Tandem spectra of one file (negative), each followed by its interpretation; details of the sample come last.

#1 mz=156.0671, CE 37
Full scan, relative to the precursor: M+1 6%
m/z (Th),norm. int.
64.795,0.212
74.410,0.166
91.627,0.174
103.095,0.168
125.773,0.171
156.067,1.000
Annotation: The ion is C7H10NO3-. This ion alone may not settle the call. tR 2923 s.

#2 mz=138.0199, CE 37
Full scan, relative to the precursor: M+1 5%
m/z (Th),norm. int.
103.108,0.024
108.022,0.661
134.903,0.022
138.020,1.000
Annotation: Likely formula C6H5NO3 ([M-H]-, ion C6H4NO3-). tR 2921 s.

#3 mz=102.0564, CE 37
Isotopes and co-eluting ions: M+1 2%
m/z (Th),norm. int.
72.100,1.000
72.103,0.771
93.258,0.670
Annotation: Ion formula probably C4H8NO2-. Some main peaks are unassigned, so the spectrum may be mixed. tR 2932 s.

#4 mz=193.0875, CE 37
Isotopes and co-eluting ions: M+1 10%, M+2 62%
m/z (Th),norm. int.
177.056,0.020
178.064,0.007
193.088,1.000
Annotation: Likely formula C11H14O3 ([M-H]-, ion C11H13O3-). tR 2916 s.
Peak assignments: 193.088 C11H13O3- (precursor) | 178.064 C10H10O3-• | 177.056 C10H9O3- (loss of CH4)

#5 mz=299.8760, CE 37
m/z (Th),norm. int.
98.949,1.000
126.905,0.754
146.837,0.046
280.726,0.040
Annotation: Likely inorganic or metal-containing ion. The spectrum may be mixed. tR 2932 s.

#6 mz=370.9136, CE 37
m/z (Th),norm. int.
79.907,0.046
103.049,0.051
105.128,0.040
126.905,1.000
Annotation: Likely inorganic or metal-containing ion. tR 2931 s.

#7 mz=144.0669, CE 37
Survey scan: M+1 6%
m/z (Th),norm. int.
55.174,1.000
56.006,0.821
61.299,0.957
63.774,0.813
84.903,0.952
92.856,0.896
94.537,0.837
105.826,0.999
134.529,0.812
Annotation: The ion is C6H10NO3-. This scan alone may not settle the call. Some main peaks are unassigned, so the spectrum may be mixed. tR 2921 s.

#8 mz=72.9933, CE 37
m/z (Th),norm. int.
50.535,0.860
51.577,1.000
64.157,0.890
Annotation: The ion is C2HO3-. Possibly formed in the source. tR 2920 s.

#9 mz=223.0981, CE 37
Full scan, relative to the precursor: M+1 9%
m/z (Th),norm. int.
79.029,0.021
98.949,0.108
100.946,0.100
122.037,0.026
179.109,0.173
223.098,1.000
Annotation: Likely formula C12H16O4 ([M-H]-, ion C12H15O4-). tR 2919 s.

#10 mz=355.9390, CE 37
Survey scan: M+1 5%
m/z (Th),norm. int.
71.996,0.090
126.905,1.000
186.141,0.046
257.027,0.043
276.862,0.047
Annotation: Likely inorganic or metal-containing ion. tR 2924 s.

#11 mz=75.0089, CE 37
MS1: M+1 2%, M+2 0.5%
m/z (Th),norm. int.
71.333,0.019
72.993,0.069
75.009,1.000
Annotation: Ion formula probably C2H3O3-. Possibly formed in the source. tR 2927 s.

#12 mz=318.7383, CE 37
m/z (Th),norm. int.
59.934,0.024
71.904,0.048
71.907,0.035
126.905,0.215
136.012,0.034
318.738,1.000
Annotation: Likely inorganic or metal-containing ion. tR 2919 s.

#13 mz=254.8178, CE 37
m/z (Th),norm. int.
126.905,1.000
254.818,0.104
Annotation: Likely inorganic or metal-containing ion. tR 2926 s.

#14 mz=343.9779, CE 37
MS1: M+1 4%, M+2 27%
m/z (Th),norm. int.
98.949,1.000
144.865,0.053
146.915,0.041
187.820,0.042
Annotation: Likely inorganic or metal-containing ion. tR 2915 s.

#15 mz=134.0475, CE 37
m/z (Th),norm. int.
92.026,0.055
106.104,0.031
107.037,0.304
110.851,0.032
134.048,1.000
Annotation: [M-H]- of C5H5N5, probably Adenine, Nc1nc[nH]c2ncnc1-2. tR 2926 s.
Candidates for C5H5N5 [M-H]-, with the chance of each: Adenine, Nc1nc[nH]c2ncnc1-2 (0.76) | 1H-Pyrazolo[3,4-d]pyrimidin-4-amine, Nc1ncnc2[nH]ncc12 (0.05) | other (0.19)
Peak assignments: 134.048 C5H4N5- (precursor) | 107.037 C4H3N4- (loss of HCN) | 92.026 C4H2N3- (loss of CH2N2)

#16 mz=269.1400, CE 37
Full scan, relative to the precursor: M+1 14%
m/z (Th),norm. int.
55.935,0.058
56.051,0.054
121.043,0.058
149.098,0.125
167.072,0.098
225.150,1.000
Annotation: Ion formula probably C14H21O5-. tR 2919 s.
Candidates for C14H22O5 [M-H]-, with the chance of each: Peniciisocoumarin A, CC(O)CCCC1CC2CC(O)CC(O)=C2C(=O)O1 (0.12) | other (0.88)
Peak assignments: 225.150 C13H21O3- (loss of CO2) | 167.072 C9H11O3- | 149.098 C10H13O-

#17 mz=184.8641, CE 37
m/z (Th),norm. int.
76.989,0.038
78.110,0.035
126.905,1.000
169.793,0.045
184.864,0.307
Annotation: Likely inorganic or metal-containing ion. tR 2917 s.

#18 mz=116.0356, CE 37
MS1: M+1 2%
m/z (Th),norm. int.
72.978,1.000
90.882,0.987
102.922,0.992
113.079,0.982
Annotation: The ion is C4H6NO3-. Some main peaks are unassigned, so the spectrum may be mixed. tR 2922 s.

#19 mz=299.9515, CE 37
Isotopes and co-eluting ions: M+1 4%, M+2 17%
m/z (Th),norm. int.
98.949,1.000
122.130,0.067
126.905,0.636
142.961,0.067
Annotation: Likely inorganic or metal-containing ion. tR 2928 s.

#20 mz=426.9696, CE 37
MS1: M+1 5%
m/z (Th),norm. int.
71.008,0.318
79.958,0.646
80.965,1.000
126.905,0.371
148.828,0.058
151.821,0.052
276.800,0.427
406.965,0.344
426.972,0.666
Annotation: Likely inorganic or metal-containing ion. tR 2931 s.

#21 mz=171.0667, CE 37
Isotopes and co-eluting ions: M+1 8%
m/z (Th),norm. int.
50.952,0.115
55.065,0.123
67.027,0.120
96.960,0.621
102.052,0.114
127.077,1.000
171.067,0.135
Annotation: Likely formula C8H12O4 ([M-H]-, ion C8H11O4-). tR 2928 s.

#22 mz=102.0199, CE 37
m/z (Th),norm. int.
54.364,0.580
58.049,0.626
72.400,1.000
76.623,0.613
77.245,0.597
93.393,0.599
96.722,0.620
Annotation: Ion formula probably C3H4NO3-. This scan alone may not settle the call. Some main peaks are unassigned, so the spectrum may be mixed. The spectrum may be mixed. tR 2922 s.

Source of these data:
Species: Mus musculus
Mass spectrometer: Thermo Q Exactive Plus Orbitrap
This injection: genotype: wild type; treatment: 5 mM glutamine resupply after glutamine-free medium; time: 60 min after glutamine; material: primary hepatocytes; chromatography: Other; HILICpak VT50 2D column (150 mm x 2.0 mm, 5 µm particle size, Shodex, Japan)
Data set: GLS2KO vs WT mouse hepatocytes
